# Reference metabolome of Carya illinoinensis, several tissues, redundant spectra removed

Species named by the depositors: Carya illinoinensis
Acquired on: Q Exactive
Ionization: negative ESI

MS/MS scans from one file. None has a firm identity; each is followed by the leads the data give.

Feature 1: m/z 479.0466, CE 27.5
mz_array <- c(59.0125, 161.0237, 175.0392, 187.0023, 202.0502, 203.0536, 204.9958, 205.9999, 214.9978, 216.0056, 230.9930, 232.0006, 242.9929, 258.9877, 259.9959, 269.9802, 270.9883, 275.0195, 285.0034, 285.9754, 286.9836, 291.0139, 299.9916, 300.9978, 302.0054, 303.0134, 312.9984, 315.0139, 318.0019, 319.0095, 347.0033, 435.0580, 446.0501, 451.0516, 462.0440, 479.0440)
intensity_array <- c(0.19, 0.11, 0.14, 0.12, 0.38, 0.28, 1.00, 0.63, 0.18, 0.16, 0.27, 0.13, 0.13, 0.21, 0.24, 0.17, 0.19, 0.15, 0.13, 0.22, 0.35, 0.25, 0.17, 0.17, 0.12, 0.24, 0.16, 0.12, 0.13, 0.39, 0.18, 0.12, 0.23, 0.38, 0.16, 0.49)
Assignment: Composition C20H15O14-; not identified further.

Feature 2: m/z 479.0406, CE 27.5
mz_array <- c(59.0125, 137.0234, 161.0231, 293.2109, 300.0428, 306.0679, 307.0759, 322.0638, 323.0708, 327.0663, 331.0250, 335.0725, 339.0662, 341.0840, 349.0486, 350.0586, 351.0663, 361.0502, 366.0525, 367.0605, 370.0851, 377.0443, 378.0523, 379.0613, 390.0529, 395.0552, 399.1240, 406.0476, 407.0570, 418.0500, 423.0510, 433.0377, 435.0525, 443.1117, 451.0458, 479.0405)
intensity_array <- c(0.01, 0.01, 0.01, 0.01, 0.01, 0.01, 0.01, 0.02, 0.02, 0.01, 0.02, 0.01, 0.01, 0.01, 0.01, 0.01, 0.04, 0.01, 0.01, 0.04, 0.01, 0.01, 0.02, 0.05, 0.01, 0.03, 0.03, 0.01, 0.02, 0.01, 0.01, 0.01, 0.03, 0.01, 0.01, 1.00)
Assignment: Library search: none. Formula: undetermined. Mass differences fit CO to 451.0458, CO2 to 435.0525.

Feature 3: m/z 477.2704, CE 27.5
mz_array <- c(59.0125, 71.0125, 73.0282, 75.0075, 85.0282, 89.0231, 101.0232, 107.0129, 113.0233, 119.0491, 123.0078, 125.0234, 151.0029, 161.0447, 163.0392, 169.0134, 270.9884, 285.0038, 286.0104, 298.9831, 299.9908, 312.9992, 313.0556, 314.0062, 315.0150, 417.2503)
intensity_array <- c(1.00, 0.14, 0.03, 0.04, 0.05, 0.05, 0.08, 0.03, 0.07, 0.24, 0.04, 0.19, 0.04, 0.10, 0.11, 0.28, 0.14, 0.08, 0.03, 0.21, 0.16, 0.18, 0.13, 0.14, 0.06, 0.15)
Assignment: Ion formula probably C23H41O10-.

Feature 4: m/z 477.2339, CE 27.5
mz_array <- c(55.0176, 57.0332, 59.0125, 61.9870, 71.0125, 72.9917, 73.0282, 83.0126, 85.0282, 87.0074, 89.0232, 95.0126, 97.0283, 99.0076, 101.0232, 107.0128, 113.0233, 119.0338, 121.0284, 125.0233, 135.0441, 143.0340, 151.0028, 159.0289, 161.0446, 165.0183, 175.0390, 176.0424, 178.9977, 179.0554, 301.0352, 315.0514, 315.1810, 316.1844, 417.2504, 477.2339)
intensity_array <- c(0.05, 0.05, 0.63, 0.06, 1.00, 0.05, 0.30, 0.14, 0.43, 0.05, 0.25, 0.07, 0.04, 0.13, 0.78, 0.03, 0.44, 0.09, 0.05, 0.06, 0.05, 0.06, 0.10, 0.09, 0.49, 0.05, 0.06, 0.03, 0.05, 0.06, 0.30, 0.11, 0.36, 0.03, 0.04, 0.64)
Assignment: Ion formula probably C22H37O11-. The call may need more than this one scan.

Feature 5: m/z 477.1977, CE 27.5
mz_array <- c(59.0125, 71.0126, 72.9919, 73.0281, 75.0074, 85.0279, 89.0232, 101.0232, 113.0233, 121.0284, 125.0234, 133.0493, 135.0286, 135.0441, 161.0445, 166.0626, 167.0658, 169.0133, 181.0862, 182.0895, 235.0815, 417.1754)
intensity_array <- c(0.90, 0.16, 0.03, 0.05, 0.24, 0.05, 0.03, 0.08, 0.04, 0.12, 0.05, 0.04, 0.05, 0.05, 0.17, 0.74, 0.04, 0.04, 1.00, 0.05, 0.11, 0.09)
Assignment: Ion formula probably C21H33O12-. The call may need more than this one scan.

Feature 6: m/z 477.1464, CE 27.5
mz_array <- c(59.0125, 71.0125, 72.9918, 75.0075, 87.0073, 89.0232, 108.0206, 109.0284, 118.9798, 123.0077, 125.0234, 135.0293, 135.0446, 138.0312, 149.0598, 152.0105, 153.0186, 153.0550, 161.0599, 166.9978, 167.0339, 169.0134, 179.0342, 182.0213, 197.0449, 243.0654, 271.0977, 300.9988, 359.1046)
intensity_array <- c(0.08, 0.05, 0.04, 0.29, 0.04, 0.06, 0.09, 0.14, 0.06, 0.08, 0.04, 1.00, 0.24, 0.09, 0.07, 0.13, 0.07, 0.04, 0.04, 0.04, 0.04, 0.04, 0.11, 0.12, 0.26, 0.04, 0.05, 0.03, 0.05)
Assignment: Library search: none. Formula: undetermined. By mass alone: 138.0312 C5H4N3O2-, 108.0206 C4H2N3O-.

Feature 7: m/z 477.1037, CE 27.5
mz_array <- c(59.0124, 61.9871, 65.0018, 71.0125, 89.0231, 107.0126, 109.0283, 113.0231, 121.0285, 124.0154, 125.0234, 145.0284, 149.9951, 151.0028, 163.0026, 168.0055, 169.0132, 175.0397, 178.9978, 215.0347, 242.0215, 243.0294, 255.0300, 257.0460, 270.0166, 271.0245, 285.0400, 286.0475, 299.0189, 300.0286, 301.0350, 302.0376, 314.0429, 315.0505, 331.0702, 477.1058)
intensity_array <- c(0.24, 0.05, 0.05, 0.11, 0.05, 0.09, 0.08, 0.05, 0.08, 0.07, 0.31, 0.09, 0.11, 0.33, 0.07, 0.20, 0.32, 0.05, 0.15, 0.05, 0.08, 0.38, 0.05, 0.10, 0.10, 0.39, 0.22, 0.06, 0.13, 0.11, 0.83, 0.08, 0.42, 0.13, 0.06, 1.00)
label <- c(NA, NA, NA, NA, NA, NA, NA, NA, NA, NA, NA, NA, NA, NA, NA, NA, NA, "C10H7O3-", NA, "C12H7O4-", NA, "C13H7O5-", NA, "C14H9O5-", NA, NA, "C15H9O6-", NA, NA, "C15H8O7-•", "C15H9O7-", NA, "C16H10O7-•", "C16H11O7-", NA, "C22H21O12- (precursor)")
Assignment: [M-H]- of C22H22O12; a weak lead is Nepitrin, COc1c(OC2OC(CO)C(O)C(O)C2O)cc2oc(-c3ccc(O)c(O)c3)cc(=O)c2c1O or something close to it. The call may need more than this one scan.
Possible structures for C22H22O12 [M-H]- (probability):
  Pedaliin, COc1cc2oc(-c3ccc(O)c(O)c3)cc(=O)c2c(O)c1OC1OC(CO)C(O)C(O)C1O 0.25
  Nepitrin, COc1c(OC2OC(CO)C(O)C(O)C2O)cc2oc(-c3ccc(O)c(O)c3)cc(=O)c2c1O 0.17
  not listed 0.58

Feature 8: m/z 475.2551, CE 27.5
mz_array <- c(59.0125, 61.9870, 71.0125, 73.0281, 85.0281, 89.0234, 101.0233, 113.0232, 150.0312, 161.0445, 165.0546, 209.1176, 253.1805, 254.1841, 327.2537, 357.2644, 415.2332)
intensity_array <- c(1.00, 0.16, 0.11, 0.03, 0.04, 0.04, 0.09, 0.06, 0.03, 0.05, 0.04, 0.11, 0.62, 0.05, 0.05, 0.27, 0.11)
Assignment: Ion formula probably C23H39O10-.

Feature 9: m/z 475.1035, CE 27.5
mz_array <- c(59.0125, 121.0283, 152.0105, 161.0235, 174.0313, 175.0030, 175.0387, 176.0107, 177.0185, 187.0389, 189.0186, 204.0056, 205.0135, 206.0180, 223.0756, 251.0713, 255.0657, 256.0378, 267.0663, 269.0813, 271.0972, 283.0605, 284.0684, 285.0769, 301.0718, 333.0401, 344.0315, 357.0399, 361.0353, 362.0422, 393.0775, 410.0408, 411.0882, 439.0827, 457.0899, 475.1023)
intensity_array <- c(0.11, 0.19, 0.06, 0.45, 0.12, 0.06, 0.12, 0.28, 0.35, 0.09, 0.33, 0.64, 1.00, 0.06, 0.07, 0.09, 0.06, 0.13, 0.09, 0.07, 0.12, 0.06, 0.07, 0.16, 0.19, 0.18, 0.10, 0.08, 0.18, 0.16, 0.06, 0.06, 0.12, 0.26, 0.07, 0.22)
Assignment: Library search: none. Formula: undetermined. Mass differences fit 2 H2O to 439.0827, CH2O2 + H2O to 411.0882.

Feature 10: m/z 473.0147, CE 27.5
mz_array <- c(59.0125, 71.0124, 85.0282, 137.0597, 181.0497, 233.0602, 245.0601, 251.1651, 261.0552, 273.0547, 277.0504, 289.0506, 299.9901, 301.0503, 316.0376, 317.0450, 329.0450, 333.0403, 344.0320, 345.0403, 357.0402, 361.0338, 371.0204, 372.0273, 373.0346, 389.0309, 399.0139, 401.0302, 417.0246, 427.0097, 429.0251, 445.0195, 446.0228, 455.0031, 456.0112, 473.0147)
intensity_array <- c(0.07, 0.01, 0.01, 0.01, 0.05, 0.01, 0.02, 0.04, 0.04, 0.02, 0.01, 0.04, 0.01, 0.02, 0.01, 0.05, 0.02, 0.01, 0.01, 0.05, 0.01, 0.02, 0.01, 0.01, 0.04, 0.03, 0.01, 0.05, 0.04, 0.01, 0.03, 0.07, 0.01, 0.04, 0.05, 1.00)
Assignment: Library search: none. Formula: undetermined. Mass differences fit CO to 445.0195, CO2 to 429.0251, CH2O2 to 427.0097, C2H2O3 to 399.0139.

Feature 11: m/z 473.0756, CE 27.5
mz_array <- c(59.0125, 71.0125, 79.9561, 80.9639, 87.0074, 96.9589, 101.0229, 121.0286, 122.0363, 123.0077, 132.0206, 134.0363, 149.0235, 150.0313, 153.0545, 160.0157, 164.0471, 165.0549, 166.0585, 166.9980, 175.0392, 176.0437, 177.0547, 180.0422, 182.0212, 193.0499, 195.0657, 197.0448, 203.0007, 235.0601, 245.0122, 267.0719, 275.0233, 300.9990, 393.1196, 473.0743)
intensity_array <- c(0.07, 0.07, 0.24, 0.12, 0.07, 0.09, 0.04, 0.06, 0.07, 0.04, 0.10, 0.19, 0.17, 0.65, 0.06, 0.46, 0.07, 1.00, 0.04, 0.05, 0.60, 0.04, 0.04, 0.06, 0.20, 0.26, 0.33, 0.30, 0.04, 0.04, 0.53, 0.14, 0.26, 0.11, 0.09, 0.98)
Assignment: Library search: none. Formula: undetermined. By mass alone: 150.0313 C6H4N3O2-, 122.0363 C5H4N3O-.

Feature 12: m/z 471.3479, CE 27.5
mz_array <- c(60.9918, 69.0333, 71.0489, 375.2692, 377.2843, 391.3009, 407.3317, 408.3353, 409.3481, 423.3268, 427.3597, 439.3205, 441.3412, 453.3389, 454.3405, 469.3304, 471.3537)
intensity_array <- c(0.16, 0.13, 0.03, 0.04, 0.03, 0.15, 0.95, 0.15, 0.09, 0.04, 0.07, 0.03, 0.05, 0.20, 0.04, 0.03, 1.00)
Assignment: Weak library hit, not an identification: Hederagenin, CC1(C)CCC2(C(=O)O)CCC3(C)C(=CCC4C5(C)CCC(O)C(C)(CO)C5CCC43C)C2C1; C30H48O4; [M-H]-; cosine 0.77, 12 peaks. Ranked ion formulas (unconfirmed): C30H47O4-, score 0.97. If C30H47O4-: fragments: 453.3389 C30H45O3-, 427.3597 C29H47O2-, 423.3268 C29H43O2-, 409.3481 C29H45O-, 407.3317 C29H43O-, 391.3009 C28H39O-. Mass differences fit H2O to 453.3389, CH2O2 + H2O to 407.3317.

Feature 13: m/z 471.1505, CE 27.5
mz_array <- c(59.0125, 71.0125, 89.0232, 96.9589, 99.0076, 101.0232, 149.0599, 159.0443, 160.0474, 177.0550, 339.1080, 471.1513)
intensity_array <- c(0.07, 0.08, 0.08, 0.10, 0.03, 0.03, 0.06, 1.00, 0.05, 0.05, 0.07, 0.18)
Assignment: Likely metal adduct ion.

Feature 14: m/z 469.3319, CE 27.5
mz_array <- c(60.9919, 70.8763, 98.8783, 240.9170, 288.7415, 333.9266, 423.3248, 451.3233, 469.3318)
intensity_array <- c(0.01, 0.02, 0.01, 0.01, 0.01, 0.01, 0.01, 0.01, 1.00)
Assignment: Composition C30H45O4-; not identified further.

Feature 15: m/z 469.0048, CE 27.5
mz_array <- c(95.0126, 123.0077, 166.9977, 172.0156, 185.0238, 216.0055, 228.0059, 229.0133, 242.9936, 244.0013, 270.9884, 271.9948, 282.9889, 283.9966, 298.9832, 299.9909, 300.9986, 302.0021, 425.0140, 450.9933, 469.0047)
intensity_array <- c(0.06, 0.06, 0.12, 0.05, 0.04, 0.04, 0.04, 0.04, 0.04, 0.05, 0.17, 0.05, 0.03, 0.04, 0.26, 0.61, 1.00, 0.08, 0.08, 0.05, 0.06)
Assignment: [M-H]- of C21H10O13; a weak lead is Valoneic acid dilactone, O=C(O)c1cc(O)c(O)c(O)c1Oc1cc2c(=O)oc3c(O)c(O)cc4c(=O)oc(c1O)c2c34 or something close to it.
Possible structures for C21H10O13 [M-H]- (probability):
  Valoneic acid dilactone, O=C(O)c1cc(O)c(O)c(O)c1Oc1cc2c(=O)oc3c(O)c(O)cc4c(=O)oc(c1O)c2c34 0.26
  O=C(O)c1cc(Oc2cc3c(=O)oc4c(O)c(O)cc5c(=O)oc(c2O)c3c45)c(O)c(O)c1O 0.05
  Sanguisorbic acid dilactone, O=C(O)c1cc(O)c(O)c(Oc2c(O)c(=O)c3oc(O)c4cc(O)c(=O)c5oc(O)c2c3c45)c1 0.04
  not listed 0.65

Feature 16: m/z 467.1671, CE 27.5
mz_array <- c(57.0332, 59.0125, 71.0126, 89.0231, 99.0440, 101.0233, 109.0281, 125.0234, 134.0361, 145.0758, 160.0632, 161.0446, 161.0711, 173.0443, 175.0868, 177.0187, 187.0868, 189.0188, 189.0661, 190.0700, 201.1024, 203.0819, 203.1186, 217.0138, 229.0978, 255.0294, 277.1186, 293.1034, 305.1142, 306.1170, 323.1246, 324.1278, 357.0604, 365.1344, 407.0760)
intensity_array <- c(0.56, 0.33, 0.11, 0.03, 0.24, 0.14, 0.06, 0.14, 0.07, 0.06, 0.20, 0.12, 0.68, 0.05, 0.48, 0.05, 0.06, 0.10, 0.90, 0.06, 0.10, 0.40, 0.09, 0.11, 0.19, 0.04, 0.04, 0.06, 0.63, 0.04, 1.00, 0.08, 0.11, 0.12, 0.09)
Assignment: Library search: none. Formula: undetermined. Mass differences fit C6H10O5 to 305.1142. By mass alone: 160.0632 C7H6N5-.
